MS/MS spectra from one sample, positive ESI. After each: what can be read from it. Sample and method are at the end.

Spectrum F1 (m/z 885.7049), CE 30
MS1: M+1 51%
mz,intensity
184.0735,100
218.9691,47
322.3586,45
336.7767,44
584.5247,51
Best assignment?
Likely the lipid PC 42:3 (C50H94NO8P, [M+NH4]+). tR 13.0 min.
Peak assignments: 184.0735: C5H15NO4P+ | 218.9691: C6H4O7P+ | 584.5247: C35H70NO5+

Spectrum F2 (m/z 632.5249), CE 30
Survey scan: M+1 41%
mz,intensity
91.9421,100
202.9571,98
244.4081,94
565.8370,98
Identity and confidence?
Best ion formula, uncertain: C39H70NO5+. A better scan would help confirm this. Much of the strong signal is not assigned to this ion. tR 13.1 min.

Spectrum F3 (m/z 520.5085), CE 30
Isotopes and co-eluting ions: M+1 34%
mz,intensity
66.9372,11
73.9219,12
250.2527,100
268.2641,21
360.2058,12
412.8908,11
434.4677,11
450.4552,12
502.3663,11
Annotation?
Best ion formula, uncertain: C34H66NO2+. tR 13.1 min.
Peak assignments: 250.2527: C17H32N+

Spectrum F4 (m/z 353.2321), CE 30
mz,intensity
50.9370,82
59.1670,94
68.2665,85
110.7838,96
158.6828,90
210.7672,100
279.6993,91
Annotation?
Best ion formula, uncertain: C20H33O5+. Much of the strong signal is not assigned to this ion. tR 13.1 min.

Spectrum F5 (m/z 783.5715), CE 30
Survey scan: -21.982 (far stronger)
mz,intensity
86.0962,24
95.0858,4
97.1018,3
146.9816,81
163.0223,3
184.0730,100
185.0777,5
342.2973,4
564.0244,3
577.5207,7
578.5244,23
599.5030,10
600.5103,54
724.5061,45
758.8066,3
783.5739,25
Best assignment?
Best ion formula, uncertain: C42H82NNaO8P+. The selected precursor is its M+1 isotope peak. tR 13.0 min.

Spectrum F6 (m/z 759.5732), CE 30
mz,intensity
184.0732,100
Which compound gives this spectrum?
Best ion formula, uncertain: C42H81NO8P+. tR 13.1 min.

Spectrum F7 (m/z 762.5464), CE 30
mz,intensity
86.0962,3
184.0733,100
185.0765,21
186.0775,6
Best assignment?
Best ion formula, uncertain: C44H77NO7P+. Likely class: Glycerophospholipids. The spectrum may be mixed. tR 13.1 min.
Peak assignments: 184.0733: C5H15NO4P+

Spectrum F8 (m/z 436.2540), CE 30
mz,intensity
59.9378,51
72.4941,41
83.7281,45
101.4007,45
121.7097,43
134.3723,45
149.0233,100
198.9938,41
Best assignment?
Best ion formula, uncertain: C20H38NO9+. This ion alone may not settle the call. Much of the strong signal is not assigned to this ion. The spectrum may be mixed. tR 13.0 min.

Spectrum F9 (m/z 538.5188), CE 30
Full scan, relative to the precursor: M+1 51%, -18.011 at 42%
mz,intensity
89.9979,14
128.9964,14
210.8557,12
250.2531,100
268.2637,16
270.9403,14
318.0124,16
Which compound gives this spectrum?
Tentatively the lipid Cer 34:1;O2 (C34H67NO3, [M+H]+). tR 13.0 min.
Peak assignments: 250.2531: C17H32N+ | 268.2637: C17H34NO+

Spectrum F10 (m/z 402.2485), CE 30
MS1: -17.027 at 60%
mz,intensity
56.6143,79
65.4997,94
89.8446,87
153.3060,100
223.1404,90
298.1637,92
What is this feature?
Best ion formula, uncertain: C20H36NO7+. This ion alone may not settle the call. Much of the strong signal is not assigned to this ion. tR 13.0 min.

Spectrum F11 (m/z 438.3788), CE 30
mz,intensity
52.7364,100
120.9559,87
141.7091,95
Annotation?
Best ion formula, uncertain: C23H52NO6+. A better scan would help confirm this. Much of the strong signal is not assigned to this ion. tR 13.1 min.

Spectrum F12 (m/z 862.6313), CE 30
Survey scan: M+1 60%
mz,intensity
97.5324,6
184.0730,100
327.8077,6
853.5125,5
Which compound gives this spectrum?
C50H89NO8P+; most likely C50H88NO8P as [M+H]+. No structure assigned. tR 13.0 min.
Peak assignments: 184.0730: C5H15NO4P+

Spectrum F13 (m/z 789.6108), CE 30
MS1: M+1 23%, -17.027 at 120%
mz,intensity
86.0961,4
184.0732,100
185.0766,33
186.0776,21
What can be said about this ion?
Best ion formula, uncertain: C43H86N2O8P+. tR 13.1 min.
Peak assignments: 86.0961: C5H12N+ | 184.0732: C5H15NO4P+

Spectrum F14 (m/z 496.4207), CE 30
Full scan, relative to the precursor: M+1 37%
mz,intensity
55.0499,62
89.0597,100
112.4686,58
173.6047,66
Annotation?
Composition C26H58NO7+; not identified further. A better scan would help confirm this. Much of the strong signal is not assigned to this ion. tR 13.0 min.

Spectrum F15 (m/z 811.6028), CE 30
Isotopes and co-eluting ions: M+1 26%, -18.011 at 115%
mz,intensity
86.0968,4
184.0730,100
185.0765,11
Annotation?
Lipid PC 38:4 (C46H84NO8P, [M+H]+); chains and positions are not fixed. The selected precursor is its M+1 isotope peak. tR 13.1 min.

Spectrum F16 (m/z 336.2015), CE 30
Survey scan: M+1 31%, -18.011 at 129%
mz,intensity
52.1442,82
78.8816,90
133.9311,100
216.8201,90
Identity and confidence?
Best ion formula, uncertain: C15H30NO7+. This ion alone may not settle the call. Much of the strong signal is not assigned to this ion. tR 13.1 min.

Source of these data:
Organism or sample type: Caenorhabditis elegans
Mass spectrometer: Thermo Orbitrap ID-X Tribrid
Time: day 1 adult
Medium: NGM plates with OP50, 51 mM NaCl
Material: whole worms (day 1 adults)
Genotype: wild type
Method: positive mode lipidomics, C18
This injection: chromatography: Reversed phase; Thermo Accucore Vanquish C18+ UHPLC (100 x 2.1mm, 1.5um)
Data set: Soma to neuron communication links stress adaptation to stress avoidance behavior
